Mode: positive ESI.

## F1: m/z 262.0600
81.070 (0.02)  83.086 (0.02)  107.086 (0.02)  133.101 (0.05)  145.101 (0.02)  147.117 (0.04)  159.117 (0.11)  184.076 (0.12)(C12H10NO+ (loss of C2H3ClO))  185.084 (0.36)(C12H11NO+•)  187.147 (0.01)  215.179 (0.21)  216.183 (0.07)  217.159 (0.02)  220.053 (0.72)(C12H11ClNO+ (loss of C2H2O))  221.056 (0.02)  243.174 (0.02)  262.063 (1.00)(C14H13ClNO2+ precursor)
C14H13ClNO2+; most likely C14H12ClNO2 as [M+H]+. No structure assigned. Estimated probability 0.73. Eluted at 230 s.

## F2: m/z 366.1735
75.027 (0.36)(C3H7S+)  81.070 (0.08)(C6H9+)  83.086 (0.05)(C6H11+)  93.070 (0.06)(C7H9+)  95.086 (0.07)(C7H11+)  95.903 (0.06)  101.966 (0.06)  107.086 (0.06)(C8H11+)  109.065 (0.06)(C7H9O+)  133.065 (0.09)(C9H9O+)  138.091 (0.11)(C8H12NO+)  149.096 (0.28)(C10H13O+)  161.060 (0.10)(C10H9O2+)  161.097 (0.07)(C11H13O+)  179.070 (0.44)(C10H11O3+)  252.106 (0.23)(C13H18NO2S+)  257.117 (0.13)(C16H17O3+)  300.161 (0.08)  318.171 (0.15)(C18H24NO4+ (loss of CH4S))  333.733 (0.08)  348.164 (0.89)(C19H26NO3S+ (loss of H2O))  366.173 (1.00)(C19H28NO4S+ precursor)
Tentative composition C19H28NO4S+. Estimated probability 0.77. Eluted at 283 s.

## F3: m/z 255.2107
67.055 (0.02)(C5H7+)  81.070 (0.08)(C6H9+)  91.055 (0.02)(C7H7+)  93.070 (0.03)(C7H9+)  95.086 (0.07)(C7H11+)  105.070 (0.06)(C8H9+)  107.085 (0.02)(C8H11+)  109.101 (0.03)(C8H13+)  117.070 (0.01)(C9H9+)  119.086 (0.02)(C9H11+)  121.101 (0.02)(C9H13+)  133.101 (0.02)(C10H13+)  145.101 (0.09)(C11H13+)  147.117 (0.07)(C11H15+)  159.117 (0.10)(C12H15+ (loss of C7H12))  161.134 (0.05)  165.108 (0.01)  171.117 (0.02)(C13H15+ (loss of C6H12))  173.133 (0.10)(C13H17+ (loss of C6H10))  185.133 (0.06)(C14H17+ (loss of C5H10))  187.148 (0.02)(C14H19+ (loss of C5H8))  199.148 (0.06)(C15H19+ (loss of C4H8))  209.133 (0.13)  213.163 (0.02)(C16H21+ (loss of C3H6))  232.927 (0.02)  255.211 (1.00)(C19H27+ precursor)
Ion formula C19H27+; adduct and structure open. Estimated probability 1.00. Eluted at 269 s.

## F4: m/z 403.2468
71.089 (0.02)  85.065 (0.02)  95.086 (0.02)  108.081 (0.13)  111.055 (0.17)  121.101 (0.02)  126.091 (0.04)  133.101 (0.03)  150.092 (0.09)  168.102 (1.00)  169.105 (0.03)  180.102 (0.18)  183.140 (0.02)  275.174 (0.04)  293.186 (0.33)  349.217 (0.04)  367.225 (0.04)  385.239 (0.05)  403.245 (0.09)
Small ions: 150.092 C9H12NO+, 111.055 C5H7N2O+, 108.081 C7H10N+. Ranked ion formulas (unconfirmed): C17H35N6O3S+ (90% of fragment height). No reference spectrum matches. Eluted at 221 s.

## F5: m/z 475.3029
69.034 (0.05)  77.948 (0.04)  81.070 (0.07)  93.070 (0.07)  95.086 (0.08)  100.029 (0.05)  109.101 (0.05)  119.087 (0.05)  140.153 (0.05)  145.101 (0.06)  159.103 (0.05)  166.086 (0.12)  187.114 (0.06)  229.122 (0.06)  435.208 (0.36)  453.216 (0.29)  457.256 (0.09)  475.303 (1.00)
Small ions: 145.101 C11H13+, 109.101 C8H13+, 95.086 C7H11+, 93.070 C7H9+, 81.070 C6H9+, 69.034 C4H5O+. No confident formula. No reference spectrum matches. Eluted at 238 s.

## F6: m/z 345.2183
66.894 (0.03)  67.055 (0.03)  68.041 (0.03)  81.070 (0.03)  92.069 (0.03)  95.086 (0.05)(C7H11+)  107.086 (0.05)(C8H11+)  108.135 (0.03)  121.101 (0.04)(C9H13+)  125.010 (0.03)  133.102 (0.04)  146.060 (0.28)(C9H8NO+)  147.055 (0.25)(C8H7N2O+)  159.117 (0.12)(C12H15+)  160.996 (0.03)  161.071 (0.04)  161.133 (0.04)(C12H17+)  165.833 (0.03)  173.133 (0.06)(C13H17+)  184.075 (0.03)  189.939 (0.03)  205.061 (0.06)(C10H9N2O3+)  206.068 (0.12)(C10H10N2O3+•)  216.066 (0.03)  219.076 (0.18)(C11H11N2O3+)  226.193 (0.03)  255.210 (0.52)(C19H27+ (loss of CH2N2O3))  273.221 (0.14)(C19H29O+ (loss of CN2O2))  284.201 (0.31)(C19H26NO+ (loss of CH3NO2))  285.196 (1.00)(C18H25N2O+ (loss of C2H4O2))  286.200 (0.07)  345.216 (0.89)(C20H29N2O3+ precursor)
Tentative composition C20H29N2O3+. A better scan would help confirm this. Estimated probability 0.75. Eluted at 305 s.

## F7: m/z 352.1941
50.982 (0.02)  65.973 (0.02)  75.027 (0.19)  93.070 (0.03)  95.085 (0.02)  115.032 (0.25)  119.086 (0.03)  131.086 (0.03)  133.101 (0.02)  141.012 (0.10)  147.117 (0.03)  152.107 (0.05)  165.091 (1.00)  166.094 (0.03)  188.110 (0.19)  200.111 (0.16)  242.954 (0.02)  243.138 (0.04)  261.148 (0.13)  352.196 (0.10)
Ranked ion formulas (unconfirmed): C19H30NO3S+ (74% of fragment height). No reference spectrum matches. Eluted at 294 s.

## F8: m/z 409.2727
60.954 (0.07)  71.931 (0.07)  81.070 (0.15)(C6H9+)  93.070 (0.09)(C7H9+)  95.086 (0.09)(C7H11+)  105.070 (0.08)(C8H9+)  119.086 (0.07)(C9H11+)  147.019 (0.08)  157.101 (0.29)(C12H13+)  157.886 (0.07)  159.117 (0.09)(C12H15+)  183.117 (0.11)(C14H15+)  209.132 (0.08)(C16H17+)  235.148 (0.11)(C18H19+)  251.179 (0.08)(C19H23+)  279.211 (0.09)(C21H27+)  369.065 (0.12)  409.274 (1.00)(C27H37O3+ precursor)
Tentative composition C27H37O3+. Estimated probability 0.70. Eluted at 232 s.

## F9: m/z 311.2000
81.070 (0.05)(C6H9+)  85.065 (0.99)(C5H9O+)  93.070 (0.04)(C7H9+)  95.086 (0.06)(C7H11+)  99.081 (0.04)(C6H11O+)  105.070 (0.04)(C8H9+)  107.086 (0.05)(C8H11+)  109.065 (0.05)(C7H9O+)  119.086 (0.04)(C9H11+)  133.102 (0.07)(C10H13+)  143.086 (0.06)(C11H11+)  149.095 (0.05)(C10H13O+)  159.116 (0.11)(C12H15+)  169.102 (0.06)(C13H13+)  183.118 (0.05)(C14H15+)  191.084 (0.10)  193.101 (0.04)(C15H13+)  195.118 (0.05)(C15H15+)  209.133 (0.14)(C16H17+)  219.081 (0.21)  220.085 (0.15)  223.150 (0.08)  229.123 (0.07)(C15H17O2+ (loss of C6H10))  236.108 (0.32)  237.110 (0.24)  237.165 (0.06)  249.164 (0.13)(C19H21+ (loss of C2H6O2))  251.106 (0.17)  251.181 (0.16)  252.111 (0.06)  267.176 (0.17)  269.191 (0.29)(C19H25O+ (loss of C2H2O))  278.118 (0.07)  279.123 (0.06)  293.191 (0.17)(C21H25O+ (loss of H2O))  311.200 (1.00)(C21H27O2+ precursor)
Ion formula C21H27O2+; adduct and structure open. A better scan would help confirm this. Estimated probability 0.98. Eluted at 264 s.

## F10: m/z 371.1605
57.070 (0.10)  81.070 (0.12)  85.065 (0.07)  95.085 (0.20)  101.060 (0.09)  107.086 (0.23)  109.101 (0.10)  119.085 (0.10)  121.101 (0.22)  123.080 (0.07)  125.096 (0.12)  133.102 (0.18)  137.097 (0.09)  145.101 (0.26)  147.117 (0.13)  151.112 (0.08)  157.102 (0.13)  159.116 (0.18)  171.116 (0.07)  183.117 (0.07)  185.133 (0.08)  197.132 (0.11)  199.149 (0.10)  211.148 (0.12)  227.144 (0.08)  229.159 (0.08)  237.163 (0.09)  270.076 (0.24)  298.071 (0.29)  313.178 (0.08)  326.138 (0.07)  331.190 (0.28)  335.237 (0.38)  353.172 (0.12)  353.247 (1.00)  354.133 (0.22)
Small ions: 171.116 C13H15+, 159.116 C12H15+, 157.102 C12H13+, 151.112 C10H15O+, 147.117 C11H15+, 145.101 C11H13+, 137.097 C9H13O+, 125.096 C8H13O+, 121.101 C9H13+, 119.085 C9H11+, 109.101 C8H13+, 107.086 C8H11+, 101.060 C5H9O2+, 95.085 C7H11+, 85.065 C5H9O+, 81.070 C6H9+, 57.070 C4H9+. No confident formula. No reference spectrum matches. Eluted at 278 s.

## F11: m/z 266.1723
67.055 (0.09)(C5H7+)  81.070 (0.26)(C6H9+)  90.024 (0.06)  109.101 (0.09)(C8H13+)  207.057 (0.29)  242.044 (0.07)  266.173 (1.00)(C13H25NNaO3+ precursor)
Tentative composition C13H25NNaO3+. This ion alone may not settle the call. Estimated probability 0.83. Eluted at 260 s.

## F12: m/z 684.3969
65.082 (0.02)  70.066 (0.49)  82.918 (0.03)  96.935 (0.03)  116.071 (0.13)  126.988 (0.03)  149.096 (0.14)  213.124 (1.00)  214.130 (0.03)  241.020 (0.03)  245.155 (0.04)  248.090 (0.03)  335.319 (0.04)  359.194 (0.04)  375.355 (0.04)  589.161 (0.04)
Small ions: 149.096 C10H13O+, 116.071 C5H10NO2+, 70.066 C4H8N+. Commonly read as 70.066 (proline immonium), though other structures fit. No confident formula. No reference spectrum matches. Eluted at 304 s.

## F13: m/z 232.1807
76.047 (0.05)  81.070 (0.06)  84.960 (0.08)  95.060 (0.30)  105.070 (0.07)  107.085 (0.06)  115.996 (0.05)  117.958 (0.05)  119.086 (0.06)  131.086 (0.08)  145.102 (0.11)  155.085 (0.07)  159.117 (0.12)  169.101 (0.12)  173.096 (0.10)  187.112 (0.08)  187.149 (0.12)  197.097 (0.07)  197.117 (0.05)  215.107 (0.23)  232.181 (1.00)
Tentative composition C14H22N3+. A better scan would help confirm this. Eluted at 207 s.

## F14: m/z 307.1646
67.055 (0.09)(C5H7+)  81.070 (0.12)(C6H9+)  93.070 (0.13)(C7H9+)  95.086 (0.23)(C7H11+)  97.065 (0.13)(C6H9O+)  97.101 (0.06)(C7H13+)  99.080 (0.07)(C6H11O+)  107.049 (0.06)(C7H7O+)  108.044 (0.13)(C6H6NO+)  119.085 (0.07)(C9H11+)  122.060 (0.55)(C7H8NO+)  123.080 (0.07)(C8H11O+)  133.101 (0.10)(C10H13+)  135.080 (0.07)(C9H11O+)  136.076 (0.11)(C8H10NO+)  138.092 (0.64)(C8H12NO+)  140.107 (0.21)(C8H14NO+)  150.055 (0.90)(C8H8NO2+)  159.082 (0.05)  164.071 (0.43)(C9H10NO2+)  173.096 (0.07)(C12H13O+)  177.127 (0.08)(C12H17O+)  180.101 (0.12)(C10H14NO2+)  181.105 (0.29)  187.112 (0.09)(C13H15O+)  196.242 (0.05)  216.102 (0.06)(C13H14NO2+ (loss of C3H9NO2))  230.118 (0.32)(C14H16NO2+ (loss of C2H7NO2))  243.173 (0.06)  244.133 (0.36)(C15H18NO2+ (loss of CH5NO2))  271.169 (0.10)  272.128 (0.61)(C16H18NO3+ (loss of H2O + NH3))  287.827 (0.05)  289.153 (1.00)  289.181 (0.26)  290.137 (0.39)
Ion formula C16H23N2O4+; adduct and structure open. Estimated probability 0.98. Eluted at 212 s.

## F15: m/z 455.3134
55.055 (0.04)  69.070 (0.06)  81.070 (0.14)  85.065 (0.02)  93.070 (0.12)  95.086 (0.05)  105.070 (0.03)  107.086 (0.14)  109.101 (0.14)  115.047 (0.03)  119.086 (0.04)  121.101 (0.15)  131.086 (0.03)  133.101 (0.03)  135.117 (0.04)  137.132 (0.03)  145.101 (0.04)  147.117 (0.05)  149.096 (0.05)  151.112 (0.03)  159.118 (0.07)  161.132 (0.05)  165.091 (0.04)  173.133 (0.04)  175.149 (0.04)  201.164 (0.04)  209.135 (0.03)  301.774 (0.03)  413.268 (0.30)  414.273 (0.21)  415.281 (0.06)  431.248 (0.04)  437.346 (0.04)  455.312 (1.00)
Precursor loses C3H6 to 413.268. Small ions: 173.133 C13H17+, 165.091 C10H13O2+, 161.132 C12H17+, 151.112 C10H15O+, 149.096 C10H13O+, 147.117 C11H15+, 145.101 C11H13+, 137.132 C10H17+, 135.117 C10H15+, 133.101 C10H13+, 131.086 C10H11+, 121.101 C9H13+, 119.086 C9H11+, 109.101 C8H13+, 107.086 C8H11+, 105.070 C8H9+, 95.086 C7H11+, 93.070 C7H9+, 85.065 C5H9O+, 81.070 C6H9+, 69.070 C5H9+, 55.055 C4H7+. Ranked ion formulas (unconfirmed): C22H48O7P+ (95% of fragment height). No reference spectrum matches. Eluted at 306 s.

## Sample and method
Sample origin: Rattus norvegicus
MS platform: Q Exactive
Preparation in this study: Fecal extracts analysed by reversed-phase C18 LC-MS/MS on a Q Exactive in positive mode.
Treatment: control diet
Setting: normal light-dark cycle
Material: feces
Study: ONR Primary - Rat - fecal
MassIVE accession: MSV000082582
